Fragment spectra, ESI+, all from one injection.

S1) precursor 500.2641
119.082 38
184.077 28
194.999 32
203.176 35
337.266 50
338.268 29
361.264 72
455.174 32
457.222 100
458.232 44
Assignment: No confident match or formula. Elutes at 337 s.

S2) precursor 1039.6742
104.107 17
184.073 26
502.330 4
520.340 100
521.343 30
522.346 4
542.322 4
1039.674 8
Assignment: Ion formula probably C52H101N2O14P2+. Some main peaks are unassigned, so the spectrum may be mixed. Elutes at 340 s.

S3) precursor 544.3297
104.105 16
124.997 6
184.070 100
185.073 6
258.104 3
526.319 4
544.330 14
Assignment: The ion is C28H49NO7P+. The selected precursor is its M+2 isotope peak. Elutes at 342 s.

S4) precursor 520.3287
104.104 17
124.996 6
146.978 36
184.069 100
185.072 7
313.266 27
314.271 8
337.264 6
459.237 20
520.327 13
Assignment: Ion formula probably C24H50NNaO7P+. The selected precursor is its M+2 isotope peak. Elutes at 343 s.

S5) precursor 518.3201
104.105 15 C5H14NO+
124.998 8
146.980 100 C2H5NaO4P+
184.072 85
240.097 10
313.272 96 C19H37O3+
314.275 17
459.247 51 C21H41NaO7P+ loss of C3H9N
460.251 9
518.320 18 C24H50NNaO7P+ precursor
Assignment: A weak lead: LPC 16:0, C24H50NO7P, [M+Na]+. Elutes at 345 s.

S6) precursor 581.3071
98.984 34 H4O4P+
109.102 14 C8H13+
142.030 10
155.010 100 C3H8O5P+
184.075 18
248.244 11
266.255 15
299.307 13
317.066 16
339.287 72 C21H39O3+
Assignment: A weak lead: LPI 18:1, C27H51O12P, [M+H-H2O]+. Elutes at 350 s.

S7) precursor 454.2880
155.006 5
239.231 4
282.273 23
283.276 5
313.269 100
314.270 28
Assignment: The ion is C21H45NO7P+. A better scan would help confirm this. Elutes at 351 s.

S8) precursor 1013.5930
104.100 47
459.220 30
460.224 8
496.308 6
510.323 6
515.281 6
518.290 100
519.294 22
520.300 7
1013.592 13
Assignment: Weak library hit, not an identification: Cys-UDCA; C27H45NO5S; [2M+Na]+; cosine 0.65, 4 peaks. Elutes at 354 s.

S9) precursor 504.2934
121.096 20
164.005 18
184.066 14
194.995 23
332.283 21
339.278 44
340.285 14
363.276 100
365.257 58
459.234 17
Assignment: Losses from the precursor: C2H7N to 459.234, C2H8NO4P to 363.276. Low-mass fragments fit 121.096 C4H13N2O2+. Elutes at 359 s.

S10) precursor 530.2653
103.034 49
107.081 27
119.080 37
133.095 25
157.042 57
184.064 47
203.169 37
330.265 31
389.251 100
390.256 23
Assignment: Low-mass fragments fit 119.080 C4H11N2O2+, 107.081 C3H11N2O2+. Elutes at 362 s.

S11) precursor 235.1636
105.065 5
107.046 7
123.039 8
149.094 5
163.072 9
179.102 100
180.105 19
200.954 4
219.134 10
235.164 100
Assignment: Ranked ion formulas (unconfirmed): C10H23N2O4+ 0.10. Losses from the precursor: C4H8 to 179.102. Elutes at 364 s.

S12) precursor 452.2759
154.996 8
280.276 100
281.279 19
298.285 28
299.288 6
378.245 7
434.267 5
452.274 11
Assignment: Ranked ion formulas (unconfirmed): C21H43NO7P+ 0.82; C20H42N3O6S+ 0.09. Top candidate: [M+H]+ of C21H42NO7P. Elutes at 388 s.

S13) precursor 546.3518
104.105 13
120.964 13
146.981 49 C2H5NaO4P+
184.072 100
207.997 14 C3H8NNaO6P+
293.231 13
341.302 52 C21H41O3+
461.266 19
487.278 44 C23H45NaO7P+ loss of C3H9N
546.350 16 C26H54NNaO7P+ precursor
Assignment: Ion formula probably C26H54NNaO7P+. Class: Glycerophospholipids. Elutes at 401 s.

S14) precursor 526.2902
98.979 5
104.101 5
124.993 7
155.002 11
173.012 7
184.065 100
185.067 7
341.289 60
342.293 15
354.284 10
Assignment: A weak lead: LPE 22:6, C27H44NO7P, [M+H]+. A better scan would help confirm this. Elutes at 402 s.

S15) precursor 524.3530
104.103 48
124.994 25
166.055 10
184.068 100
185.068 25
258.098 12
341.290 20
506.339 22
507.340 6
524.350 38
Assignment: Ion formula probably C27H51NNaO7+. Another ion of the same compound would help confirm this. Some main peaks are unassigned, so the spectrum may be mixed. Elutes at 408 s.

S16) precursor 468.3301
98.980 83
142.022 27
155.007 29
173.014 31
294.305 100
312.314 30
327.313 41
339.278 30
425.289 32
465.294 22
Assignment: Losses from the precursor: C2H8NO4P to 327.313. Elutes at 414 s.

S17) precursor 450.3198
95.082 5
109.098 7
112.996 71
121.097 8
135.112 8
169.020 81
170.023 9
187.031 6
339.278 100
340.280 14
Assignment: The ion is C26H44NO5+. A better scan would help confirm this. Some main peaks are unassigned, so the spectrum may be mixed. Elutes at 417 s.

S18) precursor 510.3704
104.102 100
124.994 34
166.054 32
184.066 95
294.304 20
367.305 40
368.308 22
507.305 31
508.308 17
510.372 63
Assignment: Ion formula probably C26H57NO4PS+. Elutes at 423 s.

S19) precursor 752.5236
121.095 16
146.975 15
163.144 14
184.064 100
294.300 21
308.291 13 C20H38NO+
361.257 71
362.259 38
392.275 20
611.504 15 C40H67O4+ loss of C2H8NO4P
Assignment: Ion formula probably C42H75NO8P+. Elutes at 445 s.

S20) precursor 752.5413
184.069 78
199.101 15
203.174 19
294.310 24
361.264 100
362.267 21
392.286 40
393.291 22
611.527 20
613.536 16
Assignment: Not annotated. Elutes at 477 s.

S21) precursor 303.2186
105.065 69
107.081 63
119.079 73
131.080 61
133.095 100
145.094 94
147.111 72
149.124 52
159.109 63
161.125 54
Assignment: Not annotated. Elutes at 479 s.

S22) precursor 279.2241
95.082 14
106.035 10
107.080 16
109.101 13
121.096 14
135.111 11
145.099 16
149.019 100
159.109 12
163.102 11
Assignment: Low-mass fragments fit 135.111 C5H15N2O2+. Elutes at 485 s.

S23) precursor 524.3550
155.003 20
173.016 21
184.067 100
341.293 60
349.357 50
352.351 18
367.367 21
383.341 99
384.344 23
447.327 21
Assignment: Not annotated. Elutes at 487 s.

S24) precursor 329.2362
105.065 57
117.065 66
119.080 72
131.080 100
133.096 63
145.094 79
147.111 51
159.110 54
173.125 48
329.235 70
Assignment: Low-mass fragments fit 119.080 C4H11N2O2+, 117.065 C4H9N2O2+, 105.065 C3H9N2O2+. Elutes at 511 s.

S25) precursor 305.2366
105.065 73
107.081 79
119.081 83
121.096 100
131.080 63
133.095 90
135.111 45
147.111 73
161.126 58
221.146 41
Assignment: Not annotated. Elutes at 515 s.

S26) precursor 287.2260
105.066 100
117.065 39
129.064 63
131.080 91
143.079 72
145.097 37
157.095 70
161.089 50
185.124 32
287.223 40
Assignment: Unassigned. Elutes at 515 s.

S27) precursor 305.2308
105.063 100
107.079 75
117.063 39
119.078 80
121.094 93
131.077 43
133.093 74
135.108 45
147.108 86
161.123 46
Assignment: Not annotated. Elutes at 516 s.

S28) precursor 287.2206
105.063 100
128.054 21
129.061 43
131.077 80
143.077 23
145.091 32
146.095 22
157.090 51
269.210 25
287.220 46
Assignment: Losses from the precursor: H2O to 269.210. Elutes at 517 s.

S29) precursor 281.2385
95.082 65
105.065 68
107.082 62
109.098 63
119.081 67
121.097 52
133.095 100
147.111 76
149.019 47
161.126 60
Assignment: Unassigned. Elutes at 520 s.

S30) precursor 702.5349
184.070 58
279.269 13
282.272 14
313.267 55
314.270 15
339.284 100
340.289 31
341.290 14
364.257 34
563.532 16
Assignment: The ion is C39H77NO7P+. Elutes at 523 s.

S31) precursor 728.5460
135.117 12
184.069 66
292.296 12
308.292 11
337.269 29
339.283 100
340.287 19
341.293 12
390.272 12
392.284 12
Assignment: Low-mass fragments fit 135.117 C10H15+. Elutes at 524 s.

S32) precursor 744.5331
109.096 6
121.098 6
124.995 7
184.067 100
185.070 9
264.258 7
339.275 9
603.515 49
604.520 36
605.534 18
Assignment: Losses from the precursor: C2H8NO4P to 603.515. Elutes at 527 s.

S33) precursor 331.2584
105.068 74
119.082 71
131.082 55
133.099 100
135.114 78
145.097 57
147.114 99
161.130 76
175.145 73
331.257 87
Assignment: Unknown. Elutes at 531 s.

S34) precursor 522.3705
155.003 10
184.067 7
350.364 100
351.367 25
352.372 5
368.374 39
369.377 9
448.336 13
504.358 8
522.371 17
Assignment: Ranked ion formulas (unconfirmed): C29H52N3O3S+ 0.18. Elutes at 535 s.

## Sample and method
Species: Homo sapiens
Instrument: maXis
Material: gastrointestinal mucosal biopsy or stool
Method: organic extract, maXis
Title: Human dataset
Tags: Human, Gastrointestinal tract
